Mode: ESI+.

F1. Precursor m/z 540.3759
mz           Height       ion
84.045       13.29        C4H6NO+
87.056       25.61        C3H7N2O+
95.086       6.71         C7H11+
101.071      46.78        C4H9N2O+
109.102      7.06         C8H13+
181.134      4.58         C10H17N2O+
183.174      21.20        C12H23O+
209.128      34.13        C11H17N2O2+
226.082      6.48         C9H12N3O4+
226.155      100.00       C11H20N3O2+
227.139      59.67        C11H19N2O3+
241.180      29.76        C14H25O3+
244.166      27.22        C11H22N3O3+
252.196      4.35         C15H26NO2+
269.222      6.41
297.217      28.27
324.155      47.07
506.323      19.60
Tentatively CCCCCCCCCCCC(=O)NC(CC(N)=O)C(=O)NC(CCC(N)=O)C(=O)NC(C=O)CC(C)C or a related isomer (C27H49N5O6, [M+H]+). Likely class: Carboxylic acids and derivatives. Confidence 0.57. RT 2368 s.
Possible structures for C27H49N5O6 [M+H]+ (probability): CCCCCCCCCCCC(=O)NC(CC(N)=O)C(=O)NC(CCC(N)=O)C(=O)NC(C=O)CC(C)C (57%) | not listed (43%)

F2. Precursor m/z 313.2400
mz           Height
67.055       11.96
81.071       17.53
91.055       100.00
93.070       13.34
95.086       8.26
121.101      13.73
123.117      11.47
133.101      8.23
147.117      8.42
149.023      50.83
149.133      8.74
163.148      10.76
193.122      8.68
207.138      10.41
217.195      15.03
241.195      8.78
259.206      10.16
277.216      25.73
By mass alone: 163.148 C12H19+, 149.133 C11H17+, 123.117 C9H15+, 121.101 C9H13+, 95.086 C7H11+, 93.070 C7H9+, 91.055 C7H7+, 81.071 C6H9+, 67.055 C5H7+. Commonly read as 91.055 (benzyl or tropylium), though other structures fit. No confident formula. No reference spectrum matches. RT 2370 s.

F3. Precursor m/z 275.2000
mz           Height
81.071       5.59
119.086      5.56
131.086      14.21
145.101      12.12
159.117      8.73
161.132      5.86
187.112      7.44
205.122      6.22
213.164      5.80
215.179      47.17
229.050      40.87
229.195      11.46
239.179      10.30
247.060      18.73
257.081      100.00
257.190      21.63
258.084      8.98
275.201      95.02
Ion formula probably C18H27O2+. Another ion of the same compound would help confirm this. RT 2371 s.

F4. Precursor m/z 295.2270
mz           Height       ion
67.055       41.85        C5H7+
81.071       57.42        C6H9+
93.070       44.95        C7H9+
95.086       34.86        C7H11+
107.086      30.05        C8H11+
109.102      27.03        C8H13+
119.086      21.74        C9H11+
121.102      43.41        C9H13+
123.117      32.18        C9H15+
133.101      25.76        C10H13+
147.117      27.66        C11H15+
149.133      26.78        C11H17+
163.148      27.69        C12H19+
207.138      28.49        C13H19O2+ (C5H12O lost)
217.195      42.02        C16H25+ (C2H6O3 lost)
241.195      23.67        C18H25+ (3 H2O lost)
259.206      28.93        C18H27O+ (2 H2O lost)
277.216      100.00       C18H29O2+ (H2O lost)
A weak lead: FA 18:3;O, C18H30O3, [M+H]+. Confidence 0.54. RT 2372 s.

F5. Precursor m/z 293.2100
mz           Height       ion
81.071       19.59        C6H9+
93.070       21.78        C7H9+
95.086       12.23        C7H11+
107.086      18.26        C8H11+
119.086      23.32        C9H11+
121.101      15.67        C9H13+
131.086      12.89        C10H11+
133.101      12.71        C10H13+
145.101      12.10        C11H13+
157.050      39.92
163.148      74.66        C12H19+
203.091      12.89
215.180      29.88        C16H23+ (C2H6O3 lost)
229.195      15.06        C17H25+ (CH2O2 + H2O lost)
239.179      21.80        C18H23+ (3 H2O lost)
257.190      26.25        C18H25O+ (2 H2O lost)
275.201      100.00       C18H27O2+ (H2O lost)
293.211      30.64        C18H29O3+ precursor
Ion formula probably C18H29O3+. Confidence 0.79. RT 2372 s.

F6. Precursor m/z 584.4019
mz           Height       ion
84.045       11.11        C4H6NO+
87.056       14.81        C3H7N2O+
101.071      38.31        C4H9N2O+
115.051      18.91        C4H7N2O2+
157.061      9.77         C6H9N2O3+
209.129      28.91        C11H17N2O2+
226.082      18.16        C9H12N3O4+
226.155      100.00       C11H20N3O2+
226.217      17.02        C14H28NO+
227.139      56.74        C11H19N2O3+
241.180      90.14        C14H25O3+
244.166      36.82        C11H22N3O3+
285.206      8.70
313.249      8.87
324.155      87.74        C15H22N3O5+
341.243      21.80
467.061      10.00
532.339      8.66
Tentatively CCCCCCCCCCCC(O)CC(=O)NC(CC(N)=O)C(=O)NC(CCC(N)=O)C(=O)NC(C=O)CC(C)C or a related isomer (C29H53N5O7, [M+H]+). Likely class: Carboxylic acids and derivatives. Confidence 0.51. RT 2374 s.
Possible structures for C29H53N5O7 [M+H]+ (probability): CCCCCCCCCCCC(O)CC(=O)NC(CC(N)=O)C(=O)NC(CCC(N)=O)C(=O)NC(C=O)CC(C)C (32%) | not listed (68%)

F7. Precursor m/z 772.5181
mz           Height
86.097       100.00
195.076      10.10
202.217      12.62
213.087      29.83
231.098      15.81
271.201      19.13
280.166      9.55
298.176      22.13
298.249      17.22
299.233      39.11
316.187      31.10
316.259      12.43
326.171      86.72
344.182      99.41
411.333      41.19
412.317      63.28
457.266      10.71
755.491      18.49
By mass alone: 86.097 C5H12N+. No confident formula. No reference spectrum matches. RT 2376 s.

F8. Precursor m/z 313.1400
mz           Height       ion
67.055       47.49        C5H7+
81.071       66.02        C6H9+
91.055       72.51        C7H7+
93.070       50.83        C7H9+
95.086       34.45        C7H11+
107.086      33.50        C8H11+
121.101      50.00        C9H13+
123.117      43.55        C9H15+
133.101      32.50        C10H13+
147.117      33.52        C11H15+
149.023      32.86        C8H5O3+
149.133      32.50        C11H17+
163.148      41.16        C12H19+
207.138      40.58        C13H19O2+
217.195      56.40
241.195      34.81
259.206      38.26
277.216      100.00
Ion formula probably C14H21N2O6+. The call may need more than this one scan. Confidence 0.62. RT 2381 s.

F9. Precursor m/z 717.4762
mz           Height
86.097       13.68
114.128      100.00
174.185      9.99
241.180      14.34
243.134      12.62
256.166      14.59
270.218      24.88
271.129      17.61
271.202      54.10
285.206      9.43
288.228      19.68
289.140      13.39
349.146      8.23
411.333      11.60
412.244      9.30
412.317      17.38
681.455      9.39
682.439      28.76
By mass alone: 174.185 C10H24NO+, 114.128 C7H16N+, 86.097 C5H12N+. No confident formula. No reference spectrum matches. RT 2382 s.

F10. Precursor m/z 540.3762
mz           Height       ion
84.045       12.82        C4H6NO+
87.056       25.51        C3H7N2O+
95.086       6.73         C7H11+
101.071      47.80        C4H9N2O+
109.102      6.68         C8H13+
183.175      21.04        C12H23O+
209.129      34.25        C11H17N2O2+
226.082      6.62         C9H12N3O4+
226.155      100.00       C11H20N3O2+
227.139      61.38        C11H19N2O3+
241.180      13.92        C14H25O3+
244.166      29.86        C11H22N3O3+
252.196      5.58         C15H26NO2+
269.222      5.97         C15H29N2O2+
297.217      28.98        C16H29N2O3+
307.129      5.04
324.156      43.65        C15H22N3O5+
506.323      21.69
Tentatively CCCCCCCCCCCC(=O)NC(CC(N)=O)C(=O)NC(CCC(N)=O)C(=O)NC(C=O)CC(C)C or a related isomer (C27H49N5O6, [M+H]+). Likely class: Carboxylic acids and derivatives. Confidence 0.57. RT 2384 s.
Possible structures for C27H49N5O6 [M+H]+ (probability): CCCCCCCCCCCC(=O)NC(CC(N)=O)C(=O)NC(CCC(N)=O)C(=O)NC(C=O)CC(C)C (57%) | not listed (43%)

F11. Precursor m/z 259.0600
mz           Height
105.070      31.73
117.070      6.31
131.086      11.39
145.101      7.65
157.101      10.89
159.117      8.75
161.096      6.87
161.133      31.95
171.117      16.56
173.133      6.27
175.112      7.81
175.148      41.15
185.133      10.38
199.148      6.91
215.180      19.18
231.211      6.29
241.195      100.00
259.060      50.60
By mass alone: 117.070 C9H9+, 105.070 C8H9+. No confident formula. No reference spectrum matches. RT 2384 s.

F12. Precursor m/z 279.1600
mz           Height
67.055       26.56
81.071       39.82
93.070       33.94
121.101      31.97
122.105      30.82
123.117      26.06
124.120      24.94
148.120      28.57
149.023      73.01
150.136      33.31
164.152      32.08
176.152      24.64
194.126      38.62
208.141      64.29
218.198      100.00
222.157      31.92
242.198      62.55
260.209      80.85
Likely formula C16H22O4 ([M+H]+, ion C16H23O4+). RT 2385 s.

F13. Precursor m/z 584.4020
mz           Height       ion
84.045       10.30        C4H6NO+
87.056       12.83        C3H7N2O+
101.071      36.77        C4H9N2O+
115.051      18.95        C4H7N2O2+
157.061      9.41         C6H9N2O3+
209.129      33.54        C11H17N2O2+
226.082      17.33        C9H12N3O4+
226.155      100.00       C11H20N3O2+
226.217      17.29        C14H28NO+
227.139      60.45        C11H19N2O3+
241.180      27.88        C14H25O3+
244.166      36.21        C11H22N3O3+
285.206      23.41
306.145      8.45         C15H20N3O4+
313.249      9.36
323.233      10.16        C18H31N2O3+
324.155      87.70        C15H22N3O5+
341.243      24.23
Tentatively CCCCCCCCCCCC(O)CC(=O)NC(CC(N)=O)C(=O)NC(CCC(N)=O)C(=O)NC(C=O)CC(C)C or a related isomer (C29H53N5O7, [M+H]+). Likely class: Carboxylic acids and derivatives. Confidence 0.51. RT 2390 s.
Possible structures for C29H53N5O7 [M+H]+ (probability): CCCCCCCCCCCC(O)CC(=O)NC(CC(N)=O)C(=O)NC(CCC(N)=O)C(=O)NC(C=O)CC(C)C (32%) | not listed (68%)

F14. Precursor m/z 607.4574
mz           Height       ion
67.055       8.51         C5H7+
81.071       13.05        C6H9+
93.070       6.36         C7H9+
95.086       5.62         C7H11+
109.102      7.43         C8H13+
121.101      8.58         C9H13+
123.117      16.81        C9H15+
149.133      8.70         C11H17+
163.112      6.46         C11H15O+
163.148      11.11        C12H19+
181.122      8.69         C11H17O2+
193.122      7.39         C12H17O2+
207.138      13.01        C13H19O2+
217.195      12.99        C16H25+
221.154      6.00         C14H21O2+
241.195      12.23        C18H25+
259.206      17.68        C18H27O+
277.216      100.00       C18H29O2+
Ion formula probably C36H63O7+. Another ion of the same compound would help confirm this. Confidence 0.52. RT 2390 s.

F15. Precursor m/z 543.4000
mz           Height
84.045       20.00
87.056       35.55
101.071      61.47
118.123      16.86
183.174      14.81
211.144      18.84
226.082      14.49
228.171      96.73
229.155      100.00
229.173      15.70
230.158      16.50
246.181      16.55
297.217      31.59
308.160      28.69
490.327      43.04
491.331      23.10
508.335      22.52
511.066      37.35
By mass alone: 118.123 C6H16NO+, 101.071 C4H9N2O+, 87.056 C3H7N2O+, 84.045 C4H6NO+. Commonly read as 84.045 (glutamate or glutamine fragment), though other structures fit. No confident formula. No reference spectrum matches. RT 2390 s.

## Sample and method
Source: Aspergillus nidulans
Mass spectrometer: Q Exactive
Preparation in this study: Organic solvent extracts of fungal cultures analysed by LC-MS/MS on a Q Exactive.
Extract: organic solvent extract
Genotype: rpdA knockdown
Strain: FGSC A4
Study: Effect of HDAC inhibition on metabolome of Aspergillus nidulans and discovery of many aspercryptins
Keywords: HDAC inhibition, natural products, Secondary Metabolites, aspercryptin, fellutamide
